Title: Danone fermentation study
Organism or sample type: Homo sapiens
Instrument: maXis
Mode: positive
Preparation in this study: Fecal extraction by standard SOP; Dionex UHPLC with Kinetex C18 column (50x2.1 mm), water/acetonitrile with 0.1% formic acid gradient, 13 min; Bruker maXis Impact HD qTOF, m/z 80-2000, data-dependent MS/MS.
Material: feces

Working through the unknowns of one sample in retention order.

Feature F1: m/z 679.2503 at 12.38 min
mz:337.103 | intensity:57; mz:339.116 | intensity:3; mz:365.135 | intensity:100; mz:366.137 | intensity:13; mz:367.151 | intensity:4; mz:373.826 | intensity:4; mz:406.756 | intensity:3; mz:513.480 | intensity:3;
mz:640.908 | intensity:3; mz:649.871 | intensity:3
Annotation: Candidate ion formulas, none certain: C38H40NaO10+ (score 0.15, explains 60%).

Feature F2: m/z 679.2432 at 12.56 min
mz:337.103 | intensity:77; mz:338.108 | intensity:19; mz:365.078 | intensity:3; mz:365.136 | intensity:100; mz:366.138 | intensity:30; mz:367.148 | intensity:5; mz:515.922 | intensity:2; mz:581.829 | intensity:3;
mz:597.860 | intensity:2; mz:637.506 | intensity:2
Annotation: Best ion formula, uncertain: C35H35N8O5S+. A better scan would help confirm this. (p = 0.73).
Ranked candidates for C35H34N8O5S [M+H]+: [C-]#[N+]C(=Cc1cc2c(s1)-c1ccc(N(C)CCOC(=O)NCc3ccc(COc4nc(N)nc5nc[nH]c45)cc3)cc1C2(C)C)C(=O)OC 21% | COC(=O)C(C#N)=Cc1cc2c(s1)-c1ccc(N(C)CCOC(=O)NCc3ccc(COc4nc(N)nc5nc[nH]c45)cc3)cc1C2(C)C 10% | none of these 69%

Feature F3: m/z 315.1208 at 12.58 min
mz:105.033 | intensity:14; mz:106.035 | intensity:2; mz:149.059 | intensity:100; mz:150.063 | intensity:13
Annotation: [M+H]+ of C18H18O5; probably Diethylene glycol dibenzoate, O=C(OCCOCCOC(=O)c1ccccc1)c1ccccc1 or a near isomer. (p = 0.89).
Fragment ions: 105.033: C7H5O+ | 149.059: C9H9O2+
Ranked candidates for C18H18O5 [M+H]+: Diethylene glycol dibenzoate, O=C(OCCOCCOC(=O)c1ccccc1)c1ccccc1 42% | none of these 58%

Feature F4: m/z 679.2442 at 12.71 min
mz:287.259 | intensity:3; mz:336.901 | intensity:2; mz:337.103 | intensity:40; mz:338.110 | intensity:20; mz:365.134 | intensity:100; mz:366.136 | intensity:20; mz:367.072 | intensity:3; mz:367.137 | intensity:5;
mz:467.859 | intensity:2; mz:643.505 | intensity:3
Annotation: C35H35N8O5S+; most likely C35H34N8O5S as [M+H]+. No structure assigned. A better scan would help confirm this. (p = 0.73).
Ranked candidates for C35H34N8O5S [M+H]+: [C-]#[N+]C(=Cc1cc2c(s1)-c1ccc(N(C)CCOC(=O)NCc3ccc(COc4nc(N)nc5nc[nH]c45)cc3)cc1C2(C)C)C(=O)OC 24% | COC(=O)C(C#N)=Cc1cc2c(s1)-c1ccc(N(C)CCOC(=O)NCc3ccc(COc4nc(N)nc5nc[nH]c45)cc3)cc1C2(C)C 12% | none of these 64%

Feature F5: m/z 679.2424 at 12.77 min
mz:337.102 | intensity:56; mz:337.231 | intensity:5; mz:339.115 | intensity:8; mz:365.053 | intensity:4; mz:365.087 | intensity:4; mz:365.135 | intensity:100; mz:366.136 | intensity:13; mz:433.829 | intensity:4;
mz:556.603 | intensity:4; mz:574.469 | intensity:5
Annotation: C35H35N8O5S+; most likely C35H34N8O5S as [M+H]+. No structure assigned. A better scan would help confirm this. (p = 0.74).
Ranked candidates for C35H34N8O5S [M+H]+: [C-]#[N+]C(=Cc1cc2c(s1)-c1ccc(N(C)CCOC(=O)NCc3ccc(COc4nc(N)nc5nc[nH]c45)cc3)cc1C2(C)C)C(=O)OC 24% | COC(=O)C(C#N)=Cc1cc2c(s1)-c1ccc(N(C)CCOC(=O)NCc3ccc(COc4nc(N)nc5nc[nH]c45)cc3)cc1C2(C)C 12% | none of these 64%

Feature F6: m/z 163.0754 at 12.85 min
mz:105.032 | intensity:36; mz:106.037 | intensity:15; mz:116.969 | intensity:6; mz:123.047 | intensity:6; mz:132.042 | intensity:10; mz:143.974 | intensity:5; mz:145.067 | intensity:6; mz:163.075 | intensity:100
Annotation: Ion formula C10H11O2+; adduct and structure open. A better scan would help confirm this.

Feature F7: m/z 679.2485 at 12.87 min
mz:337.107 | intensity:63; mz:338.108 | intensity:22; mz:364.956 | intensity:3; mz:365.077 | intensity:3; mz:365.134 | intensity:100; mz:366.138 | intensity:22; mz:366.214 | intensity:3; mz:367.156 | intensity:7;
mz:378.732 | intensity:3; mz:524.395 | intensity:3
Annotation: Candidate ion formulas, none certain: C35H39N2O12+ (score 0.12, explains 67%).

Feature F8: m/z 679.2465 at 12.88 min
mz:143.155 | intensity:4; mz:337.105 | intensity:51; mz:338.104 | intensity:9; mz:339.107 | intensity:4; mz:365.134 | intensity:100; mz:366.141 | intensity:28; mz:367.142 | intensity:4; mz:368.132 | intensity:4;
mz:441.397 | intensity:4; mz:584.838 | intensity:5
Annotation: Best ion formula, uncertain: C35H35N8O5S+. A better scan would help confirm this. (p = 0.70).
Fragment ions: 143.155: C8H19N2+ | 368.132: C21H22NO3S+
Ranked candidates for C35H34N8O5S [M+H]+: [C-]#[N+]C(=Cc1cc2c(s1)-c1ccc(N(C)CCOC(=O)NCc3ccc(COc4nc(N)nc5nc[nH]c45)cc3)cc1C2(C)C)C(=O)OC 19% | COC(=O)C(C#N)=Cc1cc2c(s1)-c1ccc(N(C)CCOC(=O)NCc3ccc(COc4nc(N)nc5nc[nH]c45)cc3)cc1C2(C)C 7% | none of these 74%

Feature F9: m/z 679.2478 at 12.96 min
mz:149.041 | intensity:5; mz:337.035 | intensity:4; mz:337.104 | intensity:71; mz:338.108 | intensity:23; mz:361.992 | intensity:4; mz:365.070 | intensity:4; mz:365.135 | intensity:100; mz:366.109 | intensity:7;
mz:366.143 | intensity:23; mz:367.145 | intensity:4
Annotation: Best ion formula, uncertain: C35H35N8O5S+. A better scan would help confirm this. (p = 0.74).
Fragment ions: 366.143: C20H20N3O4+
Ranked candidates for C35H34N8O5S [M+H]+: [C-]#[N+]C(=Cc1cc2c(s1)-c1ccc(N(C)CCOC(=O)NCc3ccc(COc4nc(N)nc5nc[nH]c45)cc3)cc1C2(C)C)C(=O)OC 19% | COC(=O)C(C#N)=Cc1cc2c(s1)-c1ccc(N(C)CCOC(=O)NCc3ccc(COc4nc(N)nc5nc[nH]c45)cc3)cc1C2(C)C 10% | none of these 71%
